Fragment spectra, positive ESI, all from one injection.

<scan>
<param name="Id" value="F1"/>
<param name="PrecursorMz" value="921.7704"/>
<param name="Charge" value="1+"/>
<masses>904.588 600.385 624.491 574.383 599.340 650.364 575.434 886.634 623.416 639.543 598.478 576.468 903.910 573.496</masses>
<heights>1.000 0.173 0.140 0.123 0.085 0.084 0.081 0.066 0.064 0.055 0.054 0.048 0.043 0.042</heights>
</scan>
Ion formula probably C59H102NO6+. What was isolated is the M+1 isotope of that ion. It comes off at 1342 s.

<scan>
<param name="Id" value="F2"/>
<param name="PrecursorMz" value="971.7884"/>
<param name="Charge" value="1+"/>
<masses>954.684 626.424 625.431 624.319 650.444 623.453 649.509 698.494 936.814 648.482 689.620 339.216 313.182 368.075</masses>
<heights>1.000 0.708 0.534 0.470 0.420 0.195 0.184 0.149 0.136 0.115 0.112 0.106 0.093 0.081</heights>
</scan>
Ion formula probably C63H104NO6+. What was isolated is the M+1 isotope of that ion. It comes off at 1345 s.

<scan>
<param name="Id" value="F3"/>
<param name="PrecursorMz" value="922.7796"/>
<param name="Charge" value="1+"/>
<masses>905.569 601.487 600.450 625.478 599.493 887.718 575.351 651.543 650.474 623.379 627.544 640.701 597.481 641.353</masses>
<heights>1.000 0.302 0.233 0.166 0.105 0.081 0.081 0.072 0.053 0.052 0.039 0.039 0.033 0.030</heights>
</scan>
Ion formula probably C59H104NO6+. Much of the strong signal is not assigned to this ion. It comes off at 1348 s.

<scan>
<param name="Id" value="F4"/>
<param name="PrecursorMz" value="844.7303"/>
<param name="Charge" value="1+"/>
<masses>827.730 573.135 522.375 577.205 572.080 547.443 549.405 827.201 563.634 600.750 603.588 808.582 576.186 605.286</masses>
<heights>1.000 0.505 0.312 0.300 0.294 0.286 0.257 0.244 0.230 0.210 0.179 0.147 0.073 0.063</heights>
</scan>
Ion formula probably C53H98NO6+. A better scan would help confirm this. It comes off at 1350 s.

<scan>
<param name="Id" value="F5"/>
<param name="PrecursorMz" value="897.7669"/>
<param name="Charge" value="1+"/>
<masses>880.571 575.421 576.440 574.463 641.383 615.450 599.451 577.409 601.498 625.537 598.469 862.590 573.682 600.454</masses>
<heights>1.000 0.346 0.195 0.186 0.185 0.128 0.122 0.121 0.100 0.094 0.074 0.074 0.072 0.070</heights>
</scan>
Ion formula probably C57H102NO6+. What was isolated is the M+1 isotope of that ion. It comes off at 1353 s.

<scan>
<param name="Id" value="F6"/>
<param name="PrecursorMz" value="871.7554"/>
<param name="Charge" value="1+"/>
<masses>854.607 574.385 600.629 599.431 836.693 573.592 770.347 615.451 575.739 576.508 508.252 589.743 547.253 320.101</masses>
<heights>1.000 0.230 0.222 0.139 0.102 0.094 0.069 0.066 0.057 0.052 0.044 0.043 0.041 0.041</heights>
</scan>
Ion formula probably C55H100NO6+. What was isolated is the M+1 isotope of that ion. It comes off at 1362 s.

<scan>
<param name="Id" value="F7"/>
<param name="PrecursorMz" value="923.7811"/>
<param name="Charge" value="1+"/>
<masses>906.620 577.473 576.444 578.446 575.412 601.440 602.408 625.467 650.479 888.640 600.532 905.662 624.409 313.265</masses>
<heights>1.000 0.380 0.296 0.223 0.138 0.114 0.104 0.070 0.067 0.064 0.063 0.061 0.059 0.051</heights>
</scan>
Ion formula probably C59H104NO6+. What was isolated is the M+1 isotope of that ion. Estimated probability 0.69. It comes off at 1367 s.

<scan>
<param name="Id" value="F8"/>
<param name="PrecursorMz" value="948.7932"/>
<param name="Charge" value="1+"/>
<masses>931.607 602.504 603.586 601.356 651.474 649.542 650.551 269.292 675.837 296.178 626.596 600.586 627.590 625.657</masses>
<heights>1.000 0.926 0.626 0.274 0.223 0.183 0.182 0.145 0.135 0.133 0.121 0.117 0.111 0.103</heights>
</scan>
Ion formula probably C61H106NO6+. A better scan would help confirm this. Estimated probability 0.75. It comes off at 1374 s.

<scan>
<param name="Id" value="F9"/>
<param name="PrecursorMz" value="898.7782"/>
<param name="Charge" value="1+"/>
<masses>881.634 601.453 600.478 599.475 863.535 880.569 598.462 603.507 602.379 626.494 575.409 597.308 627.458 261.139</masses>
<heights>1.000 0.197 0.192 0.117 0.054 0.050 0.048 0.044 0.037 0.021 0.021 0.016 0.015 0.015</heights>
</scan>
Ion formula probably C57H104NO6+. A better scan would help confirm this. Much of the strong signal is not assigned to this ion. It comes off at 1376 s.

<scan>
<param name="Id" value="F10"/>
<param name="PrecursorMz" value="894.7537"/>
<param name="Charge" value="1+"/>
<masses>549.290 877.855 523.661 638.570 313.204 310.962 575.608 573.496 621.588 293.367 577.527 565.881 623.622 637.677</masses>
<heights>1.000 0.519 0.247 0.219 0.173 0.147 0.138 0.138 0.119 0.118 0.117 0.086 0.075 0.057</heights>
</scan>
Ion formula probably C57H100NO6+. Much of the strong signal is not assigned to this ion. It comes off at 1389 s.

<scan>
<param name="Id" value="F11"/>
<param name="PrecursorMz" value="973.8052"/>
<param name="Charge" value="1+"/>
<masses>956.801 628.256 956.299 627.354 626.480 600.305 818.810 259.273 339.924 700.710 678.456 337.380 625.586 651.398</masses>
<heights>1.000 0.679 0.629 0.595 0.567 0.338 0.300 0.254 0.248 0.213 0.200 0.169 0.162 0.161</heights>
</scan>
Ion formula probably C63H106NO6+. What was isolated is the M+1 isotope of that ion. It comes off at 1395 s.

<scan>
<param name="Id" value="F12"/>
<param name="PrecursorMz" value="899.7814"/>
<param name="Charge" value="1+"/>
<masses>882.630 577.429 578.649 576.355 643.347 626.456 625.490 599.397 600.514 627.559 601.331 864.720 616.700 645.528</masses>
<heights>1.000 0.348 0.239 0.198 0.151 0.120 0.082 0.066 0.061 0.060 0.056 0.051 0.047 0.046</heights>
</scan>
Ion formula probably C56H103N2O6+. Another ion of the same compound would help confirm this. Much of the strong signal is not assigned to this ion. It comes off at 1398 s.

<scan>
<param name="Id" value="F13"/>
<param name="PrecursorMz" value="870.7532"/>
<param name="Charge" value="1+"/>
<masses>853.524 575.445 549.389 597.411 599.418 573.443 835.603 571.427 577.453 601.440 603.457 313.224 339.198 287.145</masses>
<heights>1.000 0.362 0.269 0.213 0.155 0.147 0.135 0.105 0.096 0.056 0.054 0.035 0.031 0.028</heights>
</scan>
Ion formula probably C55H100NO6+. Much of the strong signal is not assigned to this ion. It comes off at 1403 s.

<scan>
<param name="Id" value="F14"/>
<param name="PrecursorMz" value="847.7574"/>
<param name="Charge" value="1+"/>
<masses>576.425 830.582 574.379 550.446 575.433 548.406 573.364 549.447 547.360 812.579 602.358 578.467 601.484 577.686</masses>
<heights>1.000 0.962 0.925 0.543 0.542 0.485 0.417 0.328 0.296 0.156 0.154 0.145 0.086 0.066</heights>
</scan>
Ion formula probably C53H100NO6+. What was isolated is the M+1 isotope of that ion. It comes off at 1411 s.

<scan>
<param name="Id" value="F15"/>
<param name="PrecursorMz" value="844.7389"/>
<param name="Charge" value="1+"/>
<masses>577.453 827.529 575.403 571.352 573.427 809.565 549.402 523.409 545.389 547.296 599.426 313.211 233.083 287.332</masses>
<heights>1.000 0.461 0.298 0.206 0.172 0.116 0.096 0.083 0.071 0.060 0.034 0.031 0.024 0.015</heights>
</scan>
Ion formula probably C51H99NNaO6+. Another ion of the same compound would help confirm this. Much of the strong signal is not assigned to this ion. It comes off at 1413 s.

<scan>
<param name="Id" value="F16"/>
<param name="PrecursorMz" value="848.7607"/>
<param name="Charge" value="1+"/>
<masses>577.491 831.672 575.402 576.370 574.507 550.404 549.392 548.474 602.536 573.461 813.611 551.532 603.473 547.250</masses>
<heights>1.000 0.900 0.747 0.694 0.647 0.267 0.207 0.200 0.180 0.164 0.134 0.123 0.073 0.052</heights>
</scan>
Ion formula probably C53H100NO6+. What was isolated is the M+2 isotope of that ion. It comes off at 1419 s.

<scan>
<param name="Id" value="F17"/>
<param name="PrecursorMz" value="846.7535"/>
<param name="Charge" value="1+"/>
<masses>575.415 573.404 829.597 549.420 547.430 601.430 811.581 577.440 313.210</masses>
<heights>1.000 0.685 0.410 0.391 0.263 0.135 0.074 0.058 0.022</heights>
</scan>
Ion formula probably C53H100NO6+. Much of the strong signal is not assigned to this ion. It comes off at 1432 s.

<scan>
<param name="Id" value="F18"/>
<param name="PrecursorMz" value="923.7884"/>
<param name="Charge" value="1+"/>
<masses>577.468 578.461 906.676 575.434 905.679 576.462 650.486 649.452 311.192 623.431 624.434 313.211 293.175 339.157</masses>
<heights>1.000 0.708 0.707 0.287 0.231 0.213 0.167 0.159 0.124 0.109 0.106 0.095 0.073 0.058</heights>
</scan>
Ion formula probably C59H104NO6+. What was isolated is the M+1 isotope of that ion. Estimated probability 0.73. It comes off at 1433 s.

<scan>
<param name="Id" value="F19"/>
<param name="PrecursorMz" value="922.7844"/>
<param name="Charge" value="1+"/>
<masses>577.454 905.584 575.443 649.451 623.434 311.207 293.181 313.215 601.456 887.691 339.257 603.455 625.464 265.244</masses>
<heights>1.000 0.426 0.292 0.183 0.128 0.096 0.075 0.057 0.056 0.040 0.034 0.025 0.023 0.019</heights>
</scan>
Ion formula probably C59H104NO6+. A better scan would help confirm this. Much of the strong signal is not assigned to this ion. It comes off at 1434 s.

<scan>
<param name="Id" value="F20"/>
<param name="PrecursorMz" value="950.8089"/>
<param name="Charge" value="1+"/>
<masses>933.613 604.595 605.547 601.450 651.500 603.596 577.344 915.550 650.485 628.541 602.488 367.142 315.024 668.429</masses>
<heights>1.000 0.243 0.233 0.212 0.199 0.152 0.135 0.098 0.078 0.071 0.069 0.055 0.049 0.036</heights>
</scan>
Ion formula probably C61H108NO6+. A better scan would help confirm this. Much of the strong signal is not assigned to this ion. It comes off at 1439 s.

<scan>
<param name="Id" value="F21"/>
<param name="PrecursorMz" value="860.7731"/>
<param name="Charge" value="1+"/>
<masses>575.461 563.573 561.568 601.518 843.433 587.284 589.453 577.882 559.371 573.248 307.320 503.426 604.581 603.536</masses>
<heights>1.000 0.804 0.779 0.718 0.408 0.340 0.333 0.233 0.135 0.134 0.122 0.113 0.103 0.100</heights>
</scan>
Ion formula probably C54H102NO6+. Much of the strong signal is not assigned to this ion. It comes off at 1451 s.

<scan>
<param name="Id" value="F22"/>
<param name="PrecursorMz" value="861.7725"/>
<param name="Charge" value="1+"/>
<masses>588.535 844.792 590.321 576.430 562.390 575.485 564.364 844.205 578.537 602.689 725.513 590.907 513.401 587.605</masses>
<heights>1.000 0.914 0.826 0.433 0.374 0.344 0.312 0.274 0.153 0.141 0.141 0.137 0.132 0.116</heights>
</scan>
Ion formula probably C54H102NO6+. What was isolated is the M+1 isotope of that ion. It comes off at 1456 s.

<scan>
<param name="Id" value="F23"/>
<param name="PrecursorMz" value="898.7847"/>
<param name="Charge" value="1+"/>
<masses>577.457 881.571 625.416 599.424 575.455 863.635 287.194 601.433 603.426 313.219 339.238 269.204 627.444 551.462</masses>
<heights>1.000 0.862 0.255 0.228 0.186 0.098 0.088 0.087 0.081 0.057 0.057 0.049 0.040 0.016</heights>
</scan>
Ion formula probably C57H104NO6+. A better scan would help confirm this. Much of the strong signal is not assigned to this ion. It comes off at 1463 s.

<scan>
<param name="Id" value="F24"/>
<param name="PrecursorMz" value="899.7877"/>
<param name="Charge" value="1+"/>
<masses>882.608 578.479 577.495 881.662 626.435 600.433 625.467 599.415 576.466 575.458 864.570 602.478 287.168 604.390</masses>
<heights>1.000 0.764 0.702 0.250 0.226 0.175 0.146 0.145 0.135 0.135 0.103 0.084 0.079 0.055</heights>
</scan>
Ion formula probably C57H104NO6+. What was isolated is the M+1 isotope of that ion. It comes off at 1463 s.

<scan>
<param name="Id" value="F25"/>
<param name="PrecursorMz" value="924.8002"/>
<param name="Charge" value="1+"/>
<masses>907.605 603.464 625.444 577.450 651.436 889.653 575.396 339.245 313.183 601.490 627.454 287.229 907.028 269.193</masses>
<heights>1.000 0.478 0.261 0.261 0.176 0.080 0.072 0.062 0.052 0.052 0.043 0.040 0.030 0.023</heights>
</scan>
Ion formula probably C59H106NO6+. Much of the strong signal is not assigned to this ion. It comes off at 1470 s.

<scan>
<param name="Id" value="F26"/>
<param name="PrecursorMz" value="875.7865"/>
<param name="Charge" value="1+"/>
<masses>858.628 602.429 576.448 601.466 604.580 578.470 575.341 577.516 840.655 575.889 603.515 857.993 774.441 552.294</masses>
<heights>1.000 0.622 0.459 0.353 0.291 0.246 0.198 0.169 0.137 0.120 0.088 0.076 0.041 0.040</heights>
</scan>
Ion formula probably C55H104NO6+. What was isolated is the M+1 isotope of that ion. It comes off at 1471 s.

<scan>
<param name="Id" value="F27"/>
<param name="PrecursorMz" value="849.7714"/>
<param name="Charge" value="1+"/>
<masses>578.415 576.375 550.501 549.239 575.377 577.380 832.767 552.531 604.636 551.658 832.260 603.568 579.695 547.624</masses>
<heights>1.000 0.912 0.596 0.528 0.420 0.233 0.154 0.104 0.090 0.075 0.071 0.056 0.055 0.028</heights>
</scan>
Ion formula probably C53H102NO6+. What was isolated is the M+1 isotope of that ion. It comes off at 1472 s.

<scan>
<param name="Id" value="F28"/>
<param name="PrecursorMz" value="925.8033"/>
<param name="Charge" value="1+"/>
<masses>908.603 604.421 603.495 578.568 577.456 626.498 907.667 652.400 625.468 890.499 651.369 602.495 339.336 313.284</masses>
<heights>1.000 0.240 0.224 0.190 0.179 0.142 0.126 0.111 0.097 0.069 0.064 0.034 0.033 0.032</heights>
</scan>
Ion formula probably C63H105O4+. Much of the strong signal is not assigned to this ion. It comes off at 1473 s.

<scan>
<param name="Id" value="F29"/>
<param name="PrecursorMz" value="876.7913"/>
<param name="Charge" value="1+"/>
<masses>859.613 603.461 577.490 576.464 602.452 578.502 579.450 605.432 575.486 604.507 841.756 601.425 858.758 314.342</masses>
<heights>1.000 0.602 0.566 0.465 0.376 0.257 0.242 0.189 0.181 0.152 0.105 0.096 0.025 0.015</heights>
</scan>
Ion formula probably C55H104NO6+. What was isolated is the M+2 isotope of that ion. It comes off at 1476 s.

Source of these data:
Sample origin: Mus musculus
Acquired on: LTQ-FT Thermo Scientific
Material: hepatocyte lipid droplets
Method: phospholipid positive mode LC-MS, FT-ICR
Treatment: fed high-fat diet
Genotype: wild type
Study: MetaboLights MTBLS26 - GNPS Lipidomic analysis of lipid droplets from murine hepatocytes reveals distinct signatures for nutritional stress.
